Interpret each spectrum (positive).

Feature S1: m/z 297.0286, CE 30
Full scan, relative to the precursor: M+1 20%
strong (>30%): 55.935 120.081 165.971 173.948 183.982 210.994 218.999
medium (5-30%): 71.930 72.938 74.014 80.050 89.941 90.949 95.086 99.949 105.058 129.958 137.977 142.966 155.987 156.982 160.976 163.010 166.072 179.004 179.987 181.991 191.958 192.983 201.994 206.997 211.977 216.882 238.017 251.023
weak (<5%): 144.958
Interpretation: Likely inorganic or metal-containing ion. Retention 232 s.

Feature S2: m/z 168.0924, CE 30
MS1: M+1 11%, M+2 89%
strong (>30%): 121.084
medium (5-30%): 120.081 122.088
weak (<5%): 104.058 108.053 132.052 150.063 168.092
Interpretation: Best ion formula, uncertain: C9H12NO2+. What was isolated is the M+2 isotope of that ion. Retention 232 s.

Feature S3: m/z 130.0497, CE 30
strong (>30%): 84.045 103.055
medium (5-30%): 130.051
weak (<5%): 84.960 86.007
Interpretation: Neutral losses: CH2O2 to 84.045. Likely formula C5H7NO3 ([M+H]+, ion C5H8NO3+). Some main peaks are unassigned, so the spectrum may be mixed. Retention 233 s.

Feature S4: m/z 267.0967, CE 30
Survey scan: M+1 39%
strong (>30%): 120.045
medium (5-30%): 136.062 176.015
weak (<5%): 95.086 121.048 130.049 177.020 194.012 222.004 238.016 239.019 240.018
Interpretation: Fragments with one fitting formula: 136.062 C5H6N5+. Retention 233 s.

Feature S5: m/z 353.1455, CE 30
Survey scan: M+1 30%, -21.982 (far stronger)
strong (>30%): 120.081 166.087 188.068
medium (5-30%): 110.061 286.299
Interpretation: Best ion formula, uncertain: C18H22N2NaO4+. This ion alone may not settle the call. Retention 233 s.

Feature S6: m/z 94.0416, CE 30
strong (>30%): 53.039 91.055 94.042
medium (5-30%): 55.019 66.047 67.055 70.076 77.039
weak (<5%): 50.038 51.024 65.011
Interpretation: Neutral losses: CO to 66.047. Fragments with one fitting formula: 77.039 C6H5+. Retention 233 s.

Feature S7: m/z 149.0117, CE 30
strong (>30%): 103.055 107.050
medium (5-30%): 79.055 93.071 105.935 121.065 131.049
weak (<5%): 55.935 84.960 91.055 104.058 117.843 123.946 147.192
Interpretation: Probably not a sample metabolite as such: iron adduct ion, FeCH9N4O+. A better scan would help confirm this. Retention 234 s.

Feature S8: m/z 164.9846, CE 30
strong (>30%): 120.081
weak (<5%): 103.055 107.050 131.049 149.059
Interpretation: Likely inorganic or metal-containing ion. A better scan would help confirm this. Retention 234 s.

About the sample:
Sample origin: Homo sapiens
Mass spectrometer: Agilent 6545 QTOF
Run details: extract: 80% methanol; genotype: KDM2B knockdown (shKDM2B); strain: MDA-MB-231; material: breast cancer cells; chromatography: Reversed phase; Agilent InfityLab Poroshell 120 SB-C18 (100 x 2.1mm, 2.7um)
Project: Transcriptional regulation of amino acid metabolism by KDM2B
